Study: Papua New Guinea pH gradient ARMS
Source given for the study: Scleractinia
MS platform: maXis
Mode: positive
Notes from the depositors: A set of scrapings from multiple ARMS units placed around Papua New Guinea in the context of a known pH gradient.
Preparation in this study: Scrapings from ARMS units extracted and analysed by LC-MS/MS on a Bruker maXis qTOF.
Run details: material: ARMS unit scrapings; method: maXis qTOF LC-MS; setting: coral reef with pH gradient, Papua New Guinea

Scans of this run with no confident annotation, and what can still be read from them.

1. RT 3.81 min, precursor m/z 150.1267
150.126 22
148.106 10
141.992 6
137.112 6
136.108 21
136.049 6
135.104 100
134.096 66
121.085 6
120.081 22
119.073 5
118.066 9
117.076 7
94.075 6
Ion formula probably C10H16N+. This scan alone may not settle the call.
Peak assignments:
- m/z 120.081 C8H10N+ (C2H6 lost)
- m/z 134.096 C9H12N+ (CH4 lost)
- m/z 150.126 C10H16N+ precursor

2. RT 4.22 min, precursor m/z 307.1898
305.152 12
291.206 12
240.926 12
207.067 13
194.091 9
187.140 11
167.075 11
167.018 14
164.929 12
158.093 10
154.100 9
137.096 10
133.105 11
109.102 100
Ion formula probably C18H27O4+.
Peak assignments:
- m/z 109.102 C8H13+
- m/z 137.096 C9H13O+
- m/z 207.067 C11H11O4+

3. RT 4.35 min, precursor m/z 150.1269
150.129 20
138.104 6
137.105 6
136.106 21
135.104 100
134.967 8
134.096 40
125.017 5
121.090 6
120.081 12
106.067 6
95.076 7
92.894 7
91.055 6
Ion formula probably C10H16N+. This scan alone may not settle the call.
Peak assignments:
- m/z 91.055 C7H7+ (C3H9N lost)
- m/z 120.081 C8H10N+ (C2H6 lost)
- m/z 134.096 C9H12N+ (CH4 lost)
- m/z 150.129 C10H16N+ precursor

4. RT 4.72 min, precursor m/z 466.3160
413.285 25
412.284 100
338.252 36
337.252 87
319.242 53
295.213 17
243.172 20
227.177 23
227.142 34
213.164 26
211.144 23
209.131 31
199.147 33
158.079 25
[M+H]+ of C26H43NO6; best candidate, uncertain: glycocholic acid, CC(CCC(=O)NCC(=O)O)C1CCC2C3C(O)CC4CC(O)CCC4(C)C3CC(O)C12C. Class: Steroids and steroid derivatives.
Candidates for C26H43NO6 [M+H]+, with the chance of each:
- glycocholic acid, CC(CCC(=O)NCC(=O)O)C1CCC2C3C(O)CC4CC(O)CCC4(C)C3CC(O)C12C, p=54%
- CC(CCC(=O)NCC(=O)O)C1CCC2C3(O)CCC4CC(O)CCC4(C)C3CC(O)C12C, p=6%
- something else, p=40%
Peak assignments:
- m/z 158.079 C7H12NO3+
- m/z 199.147 C15H19+
- m/z 209.131 C16H17+
- m/z 213.164 C16H21+
- m/z 227.142 C16H19O+
- m/z 227.177 C17H23+
- m/z 243.172 C17H23O+
- m/z 319.242 C24H31+
- m/z 337.252 C24H33O+
- m/z 338.252 C16H36NO6+
- m/z 412.284 C26H38NO3+ (3 H2O lost)

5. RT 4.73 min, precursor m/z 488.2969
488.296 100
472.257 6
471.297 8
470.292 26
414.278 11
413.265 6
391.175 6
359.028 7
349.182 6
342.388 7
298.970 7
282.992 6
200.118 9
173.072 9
The ion is C26H43NNaO6+. This scan alone may not settle the call.

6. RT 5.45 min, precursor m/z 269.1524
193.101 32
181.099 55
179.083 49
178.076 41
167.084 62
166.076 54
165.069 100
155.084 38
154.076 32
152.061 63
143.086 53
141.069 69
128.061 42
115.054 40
Ion formula probably C18H21O2+.
Peak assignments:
- m/z 115.054 C9H7+
- m/z 141.069 C11H9+
- m/z 143.086 C11H11+
- m/z 155.084 C12H11+
- m/z 165.069 C13H9+
- m/z 167.084 C13H11+
- m/z 179.083 C14H11+ (C4H10O2 lost)
- m/z 181.099 C14H13+ (C4H8O2 lost)
- m/z 193.101 C15H13+ (C3H8O2 lost)

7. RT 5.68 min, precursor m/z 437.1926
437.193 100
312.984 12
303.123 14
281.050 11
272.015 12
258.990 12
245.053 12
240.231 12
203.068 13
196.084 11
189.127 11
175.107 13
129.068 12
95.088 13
Ion formula probably C24H30NaO6+. This ion alone may not settle the call.

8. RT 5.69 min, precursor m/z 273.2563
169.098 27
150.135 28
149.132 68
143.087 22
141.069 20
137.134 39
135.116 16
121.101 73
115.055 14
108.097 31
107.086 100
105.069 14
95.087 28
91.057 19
Ion formula probably C20H33+.

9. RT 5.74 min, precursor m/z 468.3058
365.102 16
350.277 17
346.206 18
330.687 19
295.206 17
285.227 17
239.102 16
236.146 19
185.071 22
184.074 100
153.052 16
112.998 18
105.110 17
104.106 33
Ion formula probably C22H47NO7P+. Much of the strong signal is not assigned to this ion.

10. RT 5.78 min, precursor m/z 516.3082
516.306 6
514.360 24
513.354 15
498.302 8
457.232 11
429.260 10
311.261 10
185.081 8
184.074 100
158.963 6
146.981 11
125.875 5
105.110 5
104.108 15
Probably LPC 18:4, C26H46NO7P, as [M+H]+.
Peak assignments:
- m/z 104.108 C5H14NO+
- m/z 185.081 C9H13O4+
- m/z 457.232 C23H38O7P+ (C3H9N lost)
- m/z 498.302 C26H45NO6P+ (H2O lost)
- m/z 516.306 C26H47NO7P+ precursor

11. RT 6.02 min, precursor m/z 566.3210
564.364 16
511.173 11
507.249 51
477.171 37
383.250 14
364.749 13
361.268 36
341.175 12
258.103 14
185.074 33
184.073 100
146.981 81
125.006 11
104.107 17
Ion formula probably C28H50NNaO7P+.
Peak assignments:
- m/z 104.107 C5H14NO+
- m/z 146.981 C2H5NaO4P+
- m/z 507.249 C25H41NaO7P+ (C3H9N lost)

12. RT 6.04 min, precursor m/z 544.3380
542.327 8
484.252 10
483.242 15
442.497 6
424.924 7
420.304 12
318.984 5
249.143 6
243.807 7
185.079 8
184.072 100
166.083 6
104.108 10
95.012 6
Ion formula probably C28H51NO7P+. Class: Glycerophospholipids.
Peak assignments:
- m/z 95.012 C5H3O2+
- m/z 104.108 C5H14NO+
- m/z 184.072 C5H15NO4P+
- m/z 185.079 C9H13O4+

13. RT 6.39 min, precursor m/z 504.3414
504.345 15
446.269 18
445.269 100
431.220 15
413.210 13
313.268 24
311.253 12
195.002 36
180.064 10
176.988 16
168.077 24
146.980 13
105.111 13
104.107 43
A weak lead: LPC O-16:0, C24H52NO6P, [M+Na]+.
Peak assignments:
- m/z 104.107 C5H14NO+
- m/z 146.980 C2H5NaO4P+
- m/z 195.002 C3H9NaO6P+
- m/z 311.253 C17H36NaO3+
- m/z 445.269 C21H43NaO6P+ (C3H9N lost)
- m/z 504.345 C24H52NNaO6P+ precursor

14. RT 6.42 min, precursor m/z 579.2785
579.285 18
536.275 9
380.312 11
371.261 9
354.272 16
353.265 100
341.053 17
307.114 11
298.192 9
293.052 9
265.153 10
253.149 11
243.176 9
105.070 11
A weak lead: SQMG 16:0, C25H48O11S, [M+Na]+.
Peak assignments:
- m/z 105.070 C8H9+
- m/z 253.149 C11H25O4S+

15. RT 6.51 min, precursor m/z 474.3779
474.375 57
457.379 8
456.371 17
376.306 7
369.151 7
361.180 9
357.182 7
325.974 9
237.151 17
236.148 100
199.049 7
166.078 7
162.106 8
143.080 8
Ion formula probably C26H52NO6+.
Peak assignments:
- m/z 236.148 C10H22NO5+
- m/z 376.306 C20H42NO5+ (C6H10O lost)
- m/z 456.371 C26H50NO5+ (H2O lost)
- m/z 474.375 C26H52NO6+ precursor

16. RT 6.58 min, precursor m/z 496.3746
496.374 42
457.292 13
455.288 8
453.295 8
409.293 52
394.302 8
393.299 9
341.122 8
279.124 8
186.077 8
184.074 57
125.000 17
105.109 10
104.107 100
A weak lead: LPC O-17:0, C25H54NO6P, [M+H]+.
Peak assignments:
- m/z 104.107 C5H14NO+
- m/z 125.000 C2H6O4P+
- m/z 496.374 C25H55NO6P+ precursor

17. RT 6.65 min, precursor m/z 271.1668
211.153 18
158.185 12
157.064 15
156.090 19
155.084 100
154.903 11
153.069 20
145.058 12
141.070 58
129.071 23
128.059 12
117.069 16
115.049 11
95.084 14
Ion formula probably C18H23O2+.
Candidates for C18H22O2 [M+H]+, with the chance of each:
- Trenbolone, CC12C=CC3=C(CC=C4CC(=O)CCC43)C1CCC2O, p=21%
- something else, p=79%
Peak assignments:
- m/z 95.084 C7H11+
- m/z 117.069 C9H9+
- m/z 129.071 C10H9+
- m/z 141.070 C11H9+
- m/z 153.069 C12H9+
- m/z 155.084 C12H11+
- m/z 157.064 C11H9O+

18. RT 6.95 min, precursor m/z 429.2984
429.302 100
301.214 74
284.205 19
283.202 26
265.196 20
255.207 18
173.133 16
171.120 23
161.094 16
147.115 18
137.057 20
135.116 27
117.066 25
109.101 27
Ion formula probably C27H41O4+.
Peak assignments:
- m/z 109.101 C8H13+
- m/z 135.116 C10H15+
- m/z 147.115 C11H15+
- m/z 161.094 C11H13O+
- m/z 173.133 C13H17+
- m/z 255.207 C19H27+
- m/z 265.196 C20H25+
- m/z 283.202 C20H27O+
- m/z 301.214 C20H29O2+
- m/z 429.302 C27H41O4+ precursor

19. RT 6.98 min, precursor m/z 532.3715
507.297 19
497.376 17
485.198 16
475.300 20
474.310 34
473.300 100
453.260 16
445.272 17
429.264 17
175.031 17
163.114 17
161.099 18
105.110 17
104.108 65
The ion is C26H56NNaO6P+. This scan alone may not settle the call.

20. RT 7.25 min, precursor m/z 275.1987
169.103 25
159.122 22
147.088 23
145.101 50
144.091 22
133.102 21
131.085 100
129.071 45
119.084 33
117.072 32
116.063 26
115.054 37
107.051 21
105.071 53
Ion formula probably C18H27O2+.
Peak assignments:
- m/z 105.071 C8H9+
- m/z 115.054 C9H7+
- m/z 119.084 C9H11+
- m/z 129.071 C10H9+
- m/z 131.085 C10H11+
- m/z 133.102 C10H13+
- m/z 145.101 C11H13+

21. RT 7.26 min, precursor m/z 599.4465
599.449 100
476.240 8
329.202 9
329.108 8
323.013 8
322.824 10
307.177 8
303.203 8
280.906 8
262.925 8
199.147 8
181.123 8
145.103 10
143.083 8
Ion formula probably C32H64NaO8+. This ion alone may not settle the call.

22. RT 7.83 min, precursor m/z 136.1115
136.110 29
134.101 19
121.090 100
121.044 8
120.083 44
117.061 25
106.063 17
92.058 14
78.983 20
The ion is C9H14N+. Much of the strong signal is not assigned to this ion.

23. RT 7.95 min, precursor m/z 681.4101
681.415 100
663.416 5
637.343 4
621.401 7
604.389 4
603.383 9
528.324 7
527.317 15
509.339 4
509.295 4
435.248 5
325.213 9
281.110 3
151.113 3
[M+Na]+ of C42H58O6; a weak lead is Fucoxanthin, CC(=O)OC1CC(C)(C)C(=C=CC(C)=CC=CC(C)=CC=CC=C(C)C=CC=C(C)C(=O)CC23OC2(C)CC(O)CC3(C)C)C(C)(O)C1 or something close to it. This ion alone may not settle the call.
Peak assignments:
- m/z 151.113 C10H15O+
- m/z 637.343 C39H50NaO6+ (C3H8 lost)
- m/z 681.415 C42H58NaO6+ precursor

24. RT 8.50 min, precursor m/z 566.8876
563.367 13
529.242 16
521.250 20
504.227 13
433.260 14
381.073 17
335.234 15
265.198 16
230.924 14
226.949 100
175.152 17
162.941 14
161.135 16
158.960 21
Likely salt cluster ion: C8O8F12Na5+. This scan alone may not settle the call.

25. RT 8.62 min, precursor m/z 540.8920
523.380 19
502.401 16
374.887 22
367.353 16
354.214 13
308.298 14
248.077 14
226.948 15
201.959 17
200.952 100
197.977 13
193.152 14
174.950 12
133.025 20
Reads as inorganic or metal-containing ion. This scan alone may not settle the call.

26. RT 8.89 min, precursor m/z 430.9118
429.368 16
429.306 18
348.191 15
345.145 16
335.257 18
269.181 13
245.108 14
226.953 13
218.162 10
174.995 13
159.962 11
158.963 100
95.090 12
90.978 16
Reads as inorganic or metal-containing ion. This scan alone may not settle the call.

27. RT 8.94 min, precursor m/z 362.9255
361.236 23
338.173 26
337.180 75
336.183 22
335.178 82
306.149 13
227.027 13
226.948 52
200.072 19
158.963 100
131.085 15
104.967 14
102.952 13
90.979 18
Reads as inorganic or metal-containing ion. This scan alone may not settle the call.

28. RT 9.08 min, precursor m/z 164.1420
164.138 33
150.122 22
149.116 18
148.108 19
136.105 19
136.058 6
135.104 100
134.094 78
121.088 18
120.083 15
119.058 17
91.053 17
Ion formula probably C11H18N+. This scan alone may not settle the call. Much of the strong signal is not assigned to this ion.

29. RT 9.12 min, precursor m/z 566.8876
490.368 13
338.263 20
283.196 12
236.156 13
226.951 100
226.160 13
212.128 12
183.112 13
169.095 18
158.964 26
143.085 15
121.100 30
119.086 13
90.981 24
Reads as inorganic or metal-containing ion. This scan alone may not settle the call.
